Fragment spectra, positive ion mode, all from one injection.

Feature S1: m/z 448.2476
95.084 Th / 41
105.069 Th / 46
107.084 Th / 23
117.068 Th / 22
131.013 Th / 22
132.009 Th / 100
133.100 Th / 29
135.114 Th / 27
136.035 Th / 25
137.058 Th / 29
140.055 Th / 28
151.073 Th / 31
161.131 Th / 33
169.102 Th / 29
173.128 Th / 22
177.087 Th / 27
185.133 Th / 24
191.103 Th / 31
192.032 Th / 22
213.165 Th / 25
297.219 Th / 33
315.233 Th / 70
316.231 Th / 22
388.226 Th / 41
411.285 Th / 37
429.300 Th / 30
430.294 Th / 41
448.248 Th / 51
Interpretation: Mass differences fit C2H4O2 to 388.226. RT 8.5 min.

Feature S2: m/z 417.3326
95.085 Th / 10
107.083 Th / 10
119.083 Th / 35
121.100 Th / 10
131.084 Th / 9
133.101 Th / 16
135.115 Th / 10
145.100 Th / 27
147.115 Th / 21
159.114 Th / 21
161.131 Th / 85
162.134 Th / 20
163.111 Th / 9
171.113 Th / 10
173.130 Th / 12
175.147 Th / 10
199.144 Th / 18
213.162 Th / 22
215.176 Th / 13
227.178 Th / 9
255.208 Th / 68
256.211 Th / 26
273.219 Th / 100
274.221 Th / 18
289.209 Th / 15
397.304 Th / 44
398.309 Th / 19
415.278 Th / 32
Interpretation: Best ion formula, uncertain: C27H45O3+. This scan alone may not settle the call. Confidence 0.81. RT 8.5 min.
Candidates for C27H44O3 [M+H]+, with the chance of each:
Calcitriol, C=C1C(=CC=C2CCCC3(C)C2CCC3C(C)CCCC(C)(C)O)CC(O)CC1O (16%)
something else (84%)

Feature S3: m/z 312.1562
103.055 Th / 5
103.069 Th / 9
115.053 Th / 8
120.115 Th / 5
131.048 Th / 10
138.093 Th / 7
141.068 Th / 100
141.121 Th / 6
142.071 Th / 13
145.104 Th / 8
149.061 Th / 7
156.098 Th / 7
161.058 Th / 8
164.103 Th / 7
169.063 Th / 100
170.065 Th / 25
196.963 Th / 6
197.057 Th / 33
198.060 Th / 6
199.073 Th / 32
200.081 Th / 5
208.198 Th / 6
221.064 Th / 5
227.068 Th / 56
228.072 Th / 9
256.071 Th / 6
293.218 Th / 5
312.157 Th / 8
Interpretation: The ion is C19H22NO3+. This scan alone may not settle the call. Some main peaks are unassigned, so the spectrum may be mixed. RT 8.5 min.

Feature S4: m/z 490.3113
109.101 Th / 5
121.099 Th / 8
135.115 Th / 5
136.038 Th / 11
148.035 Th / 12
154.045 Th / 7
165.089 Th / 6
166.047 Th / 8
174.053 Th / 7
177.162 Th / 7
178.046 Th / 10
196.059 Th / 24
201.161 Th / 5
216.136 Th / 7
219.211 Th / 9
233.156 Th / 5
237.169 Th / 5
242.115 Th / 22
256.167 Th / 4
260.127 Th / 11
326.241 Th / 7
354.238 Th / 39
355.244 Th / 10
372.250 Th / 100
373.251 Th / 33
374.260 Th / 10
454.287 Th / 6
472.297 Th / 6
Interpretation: C28H44NO6+; most likely C28H43NO6 as [M+H]+. No structure assigned. This scan alone may not settle the call. Confidence 0.73. RT 8.5 min.

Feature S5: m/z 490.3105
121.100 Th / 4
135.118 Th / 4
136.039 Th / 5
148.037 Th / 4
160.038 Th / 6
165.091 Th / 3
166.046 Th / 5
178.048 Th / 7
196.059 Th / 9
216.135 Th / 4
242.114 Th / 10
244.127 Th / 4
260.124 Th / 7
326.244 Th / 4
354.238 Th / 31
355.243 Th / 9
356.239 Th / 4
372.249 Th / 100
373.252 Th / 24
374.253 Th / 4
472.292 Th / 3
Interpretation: The ion is C28H44NO6+. This scan alone may not settle the call. Confidence 0.91. RT 8.5 min.

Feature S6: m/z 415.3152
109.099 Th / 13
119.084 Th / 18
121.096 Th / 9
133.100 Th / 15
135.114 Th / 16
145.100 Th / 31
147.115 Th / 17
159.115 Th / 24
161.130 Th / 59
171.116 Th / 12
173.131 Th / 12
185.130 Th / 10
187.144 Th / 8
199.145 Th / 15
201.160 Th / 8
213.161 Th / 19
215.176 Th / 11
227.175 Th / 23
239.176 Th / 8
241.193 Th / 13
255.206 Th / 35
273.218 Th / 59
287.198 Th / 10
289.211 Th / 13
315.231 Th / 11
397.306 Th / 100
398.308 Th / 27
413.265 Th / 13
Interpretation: Mass differences fit H2O to 397.306. Best ion formula, uncertain: C27H43O3+. This scan alone may not settle the call. Some main peaks are unassigned, so the spectrum may be mixed. RT 8.6 min.

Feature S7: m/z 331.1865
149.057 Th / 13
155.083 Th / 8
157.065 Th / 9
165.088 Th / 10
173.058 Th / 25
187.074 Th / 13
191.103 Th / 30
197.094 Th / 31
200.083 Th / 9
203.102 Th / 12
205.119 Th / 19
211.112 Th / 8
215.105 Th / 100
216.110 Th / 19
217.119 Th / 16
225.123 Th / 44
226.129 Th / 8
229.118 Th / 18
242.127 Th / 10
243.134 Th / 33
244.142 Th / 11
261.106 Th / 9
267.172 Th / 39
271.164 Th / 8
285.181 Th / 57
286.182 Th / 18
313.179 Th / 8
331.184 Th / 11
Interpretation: Mass differences fit CH2O2 to 285.181, CH2O2 + H2O to 267.172. Best ion formula, uncertain: C20H27O4+. This scan alone may not settle the call. Some main peaks are unassigned, so the spectrum may be mixed. RT 8.6 min.

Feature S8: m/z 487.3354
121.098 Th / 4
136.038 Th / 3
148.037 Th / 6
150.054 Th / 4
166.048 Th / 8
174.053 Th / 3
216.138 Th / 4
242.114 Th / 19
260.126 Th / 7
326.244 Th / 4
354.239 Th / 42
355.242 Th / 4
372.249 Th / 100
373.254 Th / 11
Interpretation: Ranked ion formulas (unconfirmed): C25H47N2O7+, score 0.17. RT 8.7 min.

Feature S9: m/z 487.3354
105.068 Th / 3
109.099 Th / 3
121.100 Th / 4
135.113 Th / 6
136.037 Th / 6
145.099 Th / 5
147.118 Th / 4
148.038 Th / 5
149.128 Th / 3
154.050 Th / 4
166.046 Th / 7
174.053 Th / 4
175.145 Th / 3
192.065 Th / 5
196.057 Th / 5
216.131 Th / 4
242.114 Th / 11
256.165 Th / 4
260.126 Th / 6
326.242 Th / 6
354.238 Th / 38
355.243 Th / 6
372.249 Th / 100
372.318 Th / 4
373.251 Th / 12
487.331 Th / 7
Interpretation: Ranked ion formulas (unconfirmed): C25H47N2O7+, score 0.08. RT 8.7 min.

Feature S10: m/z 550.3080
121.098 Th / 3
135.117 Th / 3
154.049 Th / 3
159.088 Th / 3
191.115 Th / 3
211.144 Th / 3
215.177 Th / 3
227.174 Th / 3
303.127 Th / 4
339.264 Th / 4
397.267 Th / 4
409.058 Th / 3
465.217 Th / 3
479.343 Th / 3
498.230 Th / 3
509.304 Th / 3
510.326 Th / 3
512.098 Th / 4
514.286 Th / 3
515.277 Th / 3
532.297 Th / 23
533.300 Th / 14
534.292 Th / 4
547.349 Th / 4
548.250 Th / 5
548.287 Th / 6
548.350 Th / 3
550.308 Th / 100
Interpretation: Mass differences fit H2O to 532.297, 2 H2O to 514.286. Best ion formula, uncertain: C31H45NNaO6+. Another ion of the same compound would help confirm this. RT 8.8 min.

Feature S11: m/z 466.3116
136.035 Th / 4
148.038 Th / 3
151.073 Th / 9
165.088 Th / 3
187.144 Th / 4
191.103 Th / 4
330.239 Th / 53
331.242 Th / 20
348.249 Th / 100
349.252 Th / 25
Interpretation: Ranked ion formulas (unconfirmed): C21H44N3O8+, score 0.10. RT 8.8 min.

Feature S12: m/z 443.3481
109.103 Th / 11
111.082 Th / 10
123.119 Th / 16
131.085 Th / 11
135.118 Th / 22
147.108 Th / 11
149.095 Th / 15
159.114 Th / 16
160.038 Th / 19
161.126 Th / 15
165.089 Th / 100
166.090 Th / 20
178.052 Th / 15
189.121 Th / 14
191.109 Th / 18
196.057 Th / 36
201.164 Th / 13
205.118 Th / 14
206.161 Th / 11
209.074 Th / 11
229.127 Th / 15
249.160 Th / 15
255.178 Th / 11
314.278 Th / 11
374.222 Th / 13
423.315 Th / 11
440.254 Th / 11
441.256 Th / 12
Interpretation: Best ion formula, uncertain: C29H47O3+. The call may need more than this one scan. Some main peaks are unassigned, so the spectrum may be mixed. RT 8.9 min.

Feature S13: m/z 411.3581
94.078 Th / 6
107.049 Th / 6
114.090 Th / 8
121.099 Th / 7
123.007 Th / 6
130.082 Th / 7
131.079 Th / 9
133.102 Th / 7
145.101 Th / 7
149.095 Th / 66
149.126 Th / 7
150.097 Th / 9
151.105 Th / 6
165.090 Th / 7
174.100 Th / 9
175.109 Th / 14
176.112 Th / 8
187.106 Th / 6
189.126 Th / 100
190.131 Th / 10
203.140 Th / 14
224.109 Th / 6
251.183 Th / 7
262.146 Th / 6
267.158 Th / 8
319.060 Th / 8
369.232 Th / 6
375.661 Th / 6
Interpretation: Main product ions: 203.140 C9H19N2O3+, 175.109 C7H15N2O3+, 149.095 C10H13O+. Probably FA 18:1 amide of lysine, C24H46N2O3, as [M+H]+. Confidence 0.74. RT 9.1 min.

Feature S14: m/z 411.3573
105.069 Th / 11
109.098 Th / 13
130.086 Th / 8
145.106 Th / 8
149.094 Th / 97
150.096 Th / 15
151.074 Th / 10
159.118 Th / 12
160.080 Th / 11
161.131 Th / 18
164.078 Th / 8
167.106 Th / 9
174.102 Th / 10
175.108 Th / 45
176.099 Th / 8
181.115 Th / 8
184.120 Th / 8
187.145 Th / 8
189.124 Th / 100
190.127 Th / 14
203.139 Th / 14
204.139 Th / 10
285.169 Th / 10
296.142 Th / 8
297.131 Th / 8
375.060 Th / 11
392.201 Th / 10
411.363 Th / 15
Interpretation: Fragments: 189.124 C8H17N2O3+, 175.108 C7H15N2O3+, 149.094 C10H13O+. Probably FA 18:1 amide of lysine, C24H46N2O3, as [M+H]+. Confidence 0.74. RT 9.2 min.

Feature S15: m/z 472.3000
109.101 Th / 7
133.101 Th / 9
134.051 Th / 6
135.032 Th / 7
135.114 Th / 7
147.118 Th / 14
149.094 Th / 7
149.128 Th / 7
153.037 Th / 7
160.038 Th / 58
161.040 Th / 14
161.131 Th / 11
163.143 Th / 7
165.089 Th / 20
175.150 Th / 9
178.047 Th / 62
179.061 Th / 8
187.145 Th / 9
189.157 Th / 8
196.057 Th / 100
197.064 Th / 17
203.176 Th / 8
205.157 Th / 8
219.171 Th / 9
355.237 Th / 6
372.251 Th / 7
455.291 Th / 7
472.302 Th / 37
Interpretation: Best ion formula, uncertain: C28H42NO5+. This scan alone may not settle the call. Some main peaks are unassigned, so the spectrum may be mixed. RT 9.2 min.

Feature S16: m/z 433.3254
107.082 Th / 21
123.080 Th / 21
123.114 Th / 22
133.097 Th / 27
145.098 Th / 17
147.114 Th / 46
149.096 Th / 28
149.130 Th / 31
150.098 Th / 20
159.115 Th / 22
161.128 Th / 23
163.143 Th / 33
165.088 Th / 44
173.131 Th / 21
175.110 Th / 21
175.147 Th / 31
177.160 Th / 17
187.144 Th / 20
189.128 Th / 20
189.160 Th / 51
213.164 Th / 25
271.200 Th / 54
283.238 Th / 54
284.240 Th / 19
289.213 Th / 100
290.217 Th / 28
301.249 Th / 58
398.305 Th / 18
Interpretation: Best ion formula, uncertain: C27H45O4+. This scan alone may not settle the call. Some main peaks are unassigned, so the spectrum may be mixed. RT 9.2 min.

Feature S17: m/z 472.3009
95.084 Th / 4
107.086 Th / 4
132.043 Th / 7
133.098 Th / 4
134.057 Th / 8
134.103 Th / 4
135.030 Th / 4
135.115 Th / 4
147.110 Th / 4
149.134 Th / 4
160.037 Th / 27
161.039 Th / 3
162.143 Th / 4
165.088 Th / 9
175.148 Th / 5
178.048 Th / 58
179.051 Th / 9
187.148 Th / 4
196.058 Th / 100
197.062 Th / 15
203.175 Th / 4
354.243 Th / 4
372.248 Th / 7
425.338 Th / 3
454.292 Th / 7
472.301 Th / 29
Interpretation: Best ion formula, uncertain: C28H42NO5+. This scan alone may not settle the call. RT 9.3 min.

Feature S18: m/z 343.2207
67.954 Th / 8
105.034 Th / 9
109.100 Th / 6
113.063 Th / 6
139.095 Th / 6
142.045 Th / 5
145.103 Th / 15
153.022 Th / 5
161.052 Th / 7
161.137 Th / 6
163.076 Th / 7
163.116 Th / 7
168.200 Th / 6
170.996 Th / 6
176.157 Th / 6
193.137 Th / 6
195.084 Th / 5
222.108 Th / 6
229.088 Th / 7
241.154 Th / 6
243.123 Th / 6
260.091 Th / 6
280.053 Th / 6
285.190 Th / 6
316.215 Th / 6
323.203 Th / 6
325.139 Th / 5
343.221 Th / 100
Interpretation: Best ion formula, uncertain: C20H32NaO3+. Another ion of the same compound would help confirm this. RT 9.3 min.

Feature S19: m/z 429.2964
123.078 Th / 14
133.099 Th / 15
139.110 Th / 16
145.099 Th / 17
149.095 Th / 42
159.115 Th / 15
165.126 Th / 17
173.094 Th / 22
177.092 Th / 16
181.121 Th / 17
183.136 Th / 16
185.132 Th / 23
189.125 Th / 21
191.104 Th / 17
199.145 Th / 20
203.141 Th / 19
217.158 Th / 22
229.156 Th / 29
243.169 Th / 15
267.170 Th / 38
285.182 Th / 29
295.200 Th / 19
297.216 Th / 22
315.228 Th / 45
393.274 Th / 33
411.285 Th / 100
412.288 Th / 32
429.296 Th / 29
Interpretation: Mass differences fit H2O to 411.285, 2 H2O to 393.274. Ranked ion formulas (unconfirmed): C22H41N2O6+, score 0.72; C25H42NaO4+, score 0.18. Top candidate: [M+H]+ of C22H40N2O6. RT 9.4 min.

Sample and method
Sample origin: Homo sapiens
Instrument: maXis
Study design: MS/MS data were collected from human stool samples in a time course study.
Sample metadata: method: maXis instrument, MS/MS; material: stool
Title: Human Stool Study from Human Stool
MassIVE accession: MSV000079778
